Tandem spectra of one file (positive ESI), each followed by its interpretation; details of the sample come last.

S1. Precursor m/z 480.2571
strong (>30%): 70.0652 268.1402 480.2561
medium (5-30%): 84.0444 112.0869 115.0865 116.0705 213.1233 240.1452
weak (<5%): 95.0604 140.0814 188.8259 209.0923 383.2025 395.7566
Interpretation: By mass alone: 116.0705 C5H10NO2+, 115.0865 C5H11N2O+, 112.0869 C5H10N3+, 84.0444 C4H6NO+, 70.0652 C4H8N+. Often a marker: 70.0652 (proline immonium); isomers are possible. Formula: undetermined. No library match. Elutes at 188 s.

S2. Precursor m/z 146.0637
strong (>30%): 55.0545 [C4H7+] 61.0109 [C2H5S+] 65.0057 [CH5OS+] 82.0651 [C5H8N+] 87.0263 [C4H7S+] 101.0420 [C5H9S+]
medium (5-30%): 70.0651 [C4H8N+] 75.0263 [C3H7S+] 81.0336 [C5H5O+] 98.0601 [C5H8NO+] 100.0755 [C5H10NO+] 118.0651 118.9674 129.0372 [C6H9OS+] 146.0632 [C6H12NOS+ precursor]
weak (<5%): 53.0390 54.0341 55.9347 56.0498 [C3H6N+] 58.9953 [C2H3S+] 67.0542 72.0445 72.0808 86.9898 119.9756 135.0561 136.0614
Interpretation: [M+H]+ of C6H11NOS; best candidate, uncertain: 5-methylsulfinylpentyl nitrile, C[S+]([O-])CCCCC#N. Likely class: Sulfoxides. Elutes at 81 s.
Candidates for C6H11NOS [M+H]+, with the chance of each: 5-methylsulfinylpentyl nitrile, C[S+]([O-])CCCCC#N 0.66; none of these 0.34

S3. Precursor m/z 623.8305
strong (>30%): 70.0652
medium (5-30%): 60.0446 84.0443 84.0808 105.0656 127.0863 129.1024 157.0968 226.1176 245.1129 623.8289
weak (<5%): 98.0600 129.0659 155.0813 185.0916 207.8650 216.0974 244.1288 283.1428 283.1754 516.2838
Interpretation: By mass alone: 157.0968 C7H13N2O2+, 129.1024 C6H13N2O+, 127.0863 C6H11N2O+, 105.0656 C3H9N2O2+, 84.0808 C5H10N+, 84.0443 C4H6NO+, 70.0652 C4H8N+, 60.0446 C2H6NO+. Often a marker: 70.0652 (proline immonium); isomers are possible. Formula: undetermined. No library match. Elutes at 178 s.

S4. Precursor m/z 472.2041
strong (>30%): 86.0964 [C5H12N+] 133.0607 [C4H9N2O3+]
medium (5-30%): 70.0289 [C3H4NO+] 70.0651 [C4H8N+] 71.0684 74.0236 [C2H4NO2+] 84.0444 [C4H6NO+] 87.0552 [C3H7N2O+] 88.0394 [C3H6NO2+] 94.0972 186.2159 201.1225 [C9H17N2O3+] 228.8060 246.1445 [C10H20N3O4+] 294.1438 [C14H20N3O4+] 308.8671 376.0255 409.1734
weak (<5%): 62.8857 73.0320 83.8813 121.8420 344.2094
Interpretation: Ion formula probably C19H30N5O9+. Elutes at 197 s.
Candidates for C19H29N5O9 [M+H]+, with the chance of each: CC(C)CC(NC(=O)C(CC(=O)O)NC(=O)C1CCC(=O)N1)C(=O)NC(CC(N)=O)C(=O)O (in silico) 0.15; none of these 0.85

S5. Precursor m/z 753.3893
strong (>30%): 70.0652 [C4H8N+] 127.0866 [C6H11N2O+] 155.0818 [C7H11N2O2+]
medium (5-30%): 84.0444 [C4H6NO+] 98.0599 [C5H8NO+] 119.1622 183.1485 [C10H19N2O+] 329.2739 556.3691 607.3208 653.0128 753.3838 [C32H53N10O11+ precursor]
weak (<5%): 71.1012 130.0500 [C5H8NO3+] 336.9725 404.4584
Interpretation: Likely formula C32H52N10O11 ([M+H]+, ion C32H53N10O11+). Elutes at 203 s.
Candidates for C32H52N10O11 [M+H]+, with the chance of each: CC(C)CC(NC(=O)C1CCCN1C(=O)C1CCCN1C(=O)CN)C(=O)NCC(=O)NCC(=O)NC(CCC(N)=O)C(=O)NC(CCC(N)=O)C(=O)O (in silico) 0.09; CCC(C)C(NC(=O)C1CCCN1C(=O)C1CCCN1C(=O)CN)C(=O)NCC(=O)NCC(=O)NC(CCC(N)=O)C(=O)NC(CCC(N)=O)C(=O)O (in silico) 0.06; none of these 0.85

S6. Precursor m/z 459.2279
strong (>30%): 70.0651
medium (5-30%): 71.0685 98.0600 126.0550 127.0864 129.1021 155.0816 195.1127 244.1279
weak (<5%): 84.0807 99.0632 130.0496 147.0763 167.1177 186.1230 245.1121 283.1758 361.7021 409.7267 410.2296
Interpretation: By mass alone: 155.0816 C7H11N2O2+, 129.1021 C6H13N2O+, 127.0864 C6H11N2O+, 126.0550 C6H8NO2+, 98.0600 C5H8NO+, 70.0651 C4H8N+. Often a marker: 70.0651 (proline immonium); isomers are possible. Formula: undetermined. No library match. Elutes at 184 s.

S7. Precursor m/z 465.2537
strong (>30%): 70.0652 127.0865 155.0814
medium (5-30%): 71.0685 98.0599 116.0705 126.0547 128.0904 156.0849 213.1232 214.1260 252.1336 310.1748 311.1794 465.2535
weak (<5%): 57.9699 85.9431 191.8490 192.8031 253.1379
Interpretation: Tentatively NCC(=O)N1CCCC1C(=O)N1CCCC1C(=O)N1CCCC1C(=O)N1CCCC1C(=O)O or a related isomer (C22H33N5O6, [M+H]+). Likely class: Polypeptides. The selected precursor is its M+1 isotope peak. Elutes at 177 s.

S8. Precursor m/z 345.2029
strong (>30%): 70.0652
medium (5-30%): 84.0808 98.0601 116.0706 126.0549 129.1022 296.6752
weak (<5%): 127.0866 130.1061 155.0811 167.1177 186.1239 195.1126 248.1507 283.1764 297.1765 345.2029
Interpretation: By mass alone: 129.1022 C6H13N2O+, 126.0549 C6H8NO2+, 116.0706 C5H10NO2+, 98.0601 C5H8NO+, 84.0808 C5H10N+, 70.0652 C4H8N+. Often a marker: 70.0652 (proline immonium); isomers are possible. Formula candidates: C17H33N2OS2+ (score 0.23, explains 52%); C17H25N6O2+ (score 0.09, explains 81%). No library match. Elutes at 175 s.

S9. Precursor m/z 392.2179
strong (>30%): 70.0652 [C4H8N+] 86.0963 [C5H12N+] 116.0706 [C5H10NO2+] 136.0757 [C8H10NO+] 249.1594 [C14H21N2O2+]
medium (5-30%): 63.0325 91.0540 [C7H7+] 277.1541 [C15H21N2O3+] 309.8937 314.0582 374.0969 379.8455
Interpretation: Tentatively Tyr-Ile-Pro, CCC(C)C(NC(=O)C(N)Cc1ccc(O)cc1)C(=O)N1CCCC1C(=O)O or a related isomer (C20H29N3O5, [M+H]+). Likely class: Carboxylic acids and derivatives. Elutes at 218 s.
Candidates for C20H29N3O5 [M+H]+, with the chance of each: Tyr-Ile-Pro, CCC(C)C(NC(=O)C(N)Cc1ccc(O)cc1)C(=O)N1CCCC1C(=O)O 0.25; Tyr-Leu-Pro, CC(C)CC(NC(=O)C(N)Cc1ccc(O)cc1)C(=O)N1CCCC1C(=O)O 0.05; Leu-Tyr-Pro, CC(C)CC(N)C(=O)NC(Cc1ccc(O)cc1)C(=O)N1CCCC1C(=O)O 0.03; Ile-Tyr-Pro, CCC(C)C(N)C(=O)NC(Cc1ccc(O)cc1)C(=O)N1CCCC1C(=O)O 0.03; none of these 0.64

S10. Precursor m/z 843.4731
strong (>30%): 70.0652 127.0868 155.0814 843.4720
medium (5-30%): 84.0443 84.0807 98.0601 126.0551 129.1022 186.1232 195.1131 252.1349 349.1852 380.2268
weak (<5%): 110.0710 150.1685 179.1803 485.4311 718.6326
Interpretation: By mass alone: 155.0814 C7H11N2O2+, 129.1022 C6H13N2O+, 127.0868 C6H11N2O+, 126.0551 C6H8NO2+, 98.0601 C5H8NO+, 84.0807 C5H10N+, 84.0443 C4H6NO+, 70.0652 C4H8N+. Often a marker: 70.0652 (proline immonium); isomers are possible. Formula: undetermined. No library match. Elutes at 190 s.

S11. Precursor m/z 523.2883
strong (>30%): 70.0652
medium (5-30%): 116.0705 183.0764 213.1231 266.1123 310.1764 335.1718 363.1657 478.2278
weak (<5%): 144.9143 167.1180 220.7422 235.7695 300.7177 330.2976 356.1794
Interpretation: By mass alone: 116.0705 C5H10NO2+, 70.0652 C4H8N+. Often a marker: 70.0652 (proline immonium); isomers are possible. Formula: undetermined. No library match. Elutes at 198 s.

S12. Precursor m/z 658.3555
strong (>30%): 70.0652 [C4H8N+]
medium (5-30%): 98.0597 [C5H8NO+] 126.0547 [C6H8NO2+] 127.0869 [C6H11N2O+] 155.0814 [C7H11N2O2+] 167.1183 [C9H15N2O+] 195.1141 213.1232 [C10H17N2O3+] 310.1751 349.1873 [C17H25N4O4+] 407.2260 504.2811 [C25H38N5O6+]
weak (<5%): 87.0920 178.8903 379.7320 523.5930
Interpretation: Likely formula C32H47N7O8 ([M+H]+, ion C32H48N7O8+). Likely class: Polypeptides. Elutes at 200 s.
Candidates for C32H47N7O8 [M+H]+, with the chance of each: NCC(=O)N1CCCC1C(=O)N1CCCC1C(=O)N1CCCC1C(=O)N1CCCC1C(=O)N1CCCC1C(=O)N1CCCC1C(=O)O (in silico) 0.20; none of these 0.80

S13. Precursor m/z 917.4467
strong (>30%): 70.0652 [C4H8N+] 127.0867 [C6H11N2O+] 155.0817 [C7H11N2O2+]
medium (5-30%): 98.0599 [C5H8NO+] 110.0445 [C2H8NO4+] 126.0548 [C6H8NO2+] 212.1053 252.1335 [C12H18N3O3+] 524.7875 763.3677 917.4454 [C40H61N12O13+ precursor]
weak (<5%): 67.0691 67.0900 102.9787
Interpretation: Likely formula C40H60N12O13 ([M+H]+, ion C40H61N12O13+). Likely class: Polypeptides. Elutes at 181 s.

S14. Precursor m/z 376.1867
strong (>30%): 70.0651 [C4H8N+] 136.0757 [C8H10NO+] 213.1233 [C10H17N2O3+]
medium (5-30%): 116.0706 [C5H10NO2+] 233.1284 [C13H17N2O2+] 261.1227 [C14H17N2O3+] 376.1848 [C19H26N3O5+ precursor]
weak (<5%): 91.0541 98.0600 [C5H8NO+] 119.0489 127.0864
Interpretation: Likely Tyr-Pro-Pro, NC(Cc1ccc(O)cc1)C(=O)N1CCCC1C(=O)N1CCCC1C(=O)O or a close isomer (C19H25N3O5, [M+H]+). Likely class: Polypeptides. Elutes at 183 s.
Candidates for C19H25N3O5 [M+H]+, with the chance of each: Tyr-Pro-Pro, NC(Cc1ccc(O)cc1)C(=O)N1CCCC1C(=O)N1CCCC1C(=O)O 0.75; none of these 0.25

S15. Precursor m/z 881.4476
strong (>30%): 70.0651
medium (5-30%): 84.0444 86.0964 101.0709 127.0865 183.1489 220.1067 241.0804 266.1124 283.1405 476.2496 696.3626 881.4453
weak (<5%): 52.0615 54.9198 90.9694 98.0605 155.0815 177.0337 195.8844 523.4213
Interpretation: By mass alone: 127.0865 C6H11N2O+, 101.0709 C4H9N2O+, 86.0964 C5H12N+, 84.0444 C4H6NO+, 70.0651 C4H8N+. Often a marker: 70.0651 (proline immonium); isomers are possible. Formula: undetermined. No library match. Elutes at 204 s.

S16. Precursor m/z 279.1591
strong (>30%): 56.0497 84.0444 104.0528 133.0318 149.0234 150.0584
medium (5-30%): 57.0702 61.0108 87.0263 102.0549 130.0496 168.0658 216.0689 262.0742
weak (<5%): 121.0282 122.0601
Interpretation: Likely formula C16H22O4 ([M+H]+, ion C16H23O4+). Some main peaks are unassigned, so the spectrum may be mixed. Elutes at 82 s.

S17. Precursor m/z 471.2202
strong (>30%): 70.0652 [C4H8N+] 84.0444 [C4H6NO+] 86.0964 [C5H12N+] 133.0608 [C4H9N2O3+]
medium (5-30%): 70.0288 [C3H4NO+] 87.0554 [C3H7N2O+] 98.0601 [C5H8NO+] 116.0704 [C5H10NO2+] 126.0549 [C6H8NO2+] 127.0865 [C6H11N2O+] 129.1023 [C6H13N2O+] 155.0813 [C7H11N2O2+] 181.0608 [C8H9N2O3+] 226.0817 [C9H12N3O4+] 246.1452 [C10H20N3O4+] 294.1451 [C14H20N3O4+] 311.1720 [C14H23N4O4+] 339.1656 [C15H23N4O5+] 391.1597
weak (<5%): 74.0236 84.0809 [C5H10N+] 165.1539 183.1133 195.1134 252.1337 283.1759 394.2288 408.1869
Interpretation: Likely formula C19H30N6O8 ([M+H]+, ion C19H31N6O8+). Likely class: Polypeptides. A better scan would help confirm this. Elutes at 192 s.
Candidates for C19H30N6O8 [M+H]+, with the chance of each: CC(C)CC(NC(=O)C(CC(N)=O)NC(=O)C1CCC(=O)N1)C(=O)NC(CC(N)=O)C(=O)O (in silico) 0.16; none of these 0.84

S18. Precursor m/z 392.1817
strong (>30%): 70.0652 [C4H8N+] 116.0706 [C5H10NO2+] 120.0806 [C8H10N+]
medium (5-30%): 84.0443 [C4H6NO+] 102.0550 [C4H8NO2+] 139.0114 149.0223 186.0913 [C12H12NO+] 200.9252 203.2491 222.1049 231.1125 [C13H15N2O2+] 241.7715 249.1233 [C13H17N2O3+] 259.1086 [C14H15N2O3+] 291.8721
weak (<5%): 60.0780
Interpretation: Likely Glu-Phe-Pro, NC(CCC(=O)O)C(=O)NC(Cc1ccccc1)C(=O)N1CCCC1C(=O)O or a close isomer (C19H25N3O6, [M+H]+). Likely class: Carboxylic acids and derivatives. Elutes at 224 s.
Candidates for C19H25N3O6 [M+H]+, with the chance of each: Glu-Phe-Pro, NC(CCC(=O)O)C(=O)NC(Cc1ccccc1)C(=O)N1CCCC1C(=O)O 0.74; none of these 0.26

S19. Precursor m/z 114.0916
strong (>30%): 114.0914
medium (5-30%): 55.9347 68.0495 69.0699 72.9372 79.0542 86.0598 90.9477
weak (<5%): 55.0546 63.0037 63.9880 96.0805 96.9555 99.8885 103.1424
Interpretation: Likely formula C6H11NO ([M+H]+, ion C6H12NO+). Elutes at 115 s.

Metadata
Organism or sample type: Homo sapiens
Mass spectrometer: Q Exactive
Treatment: after Trikafta
Clinical group: cystic fibrosis
Study: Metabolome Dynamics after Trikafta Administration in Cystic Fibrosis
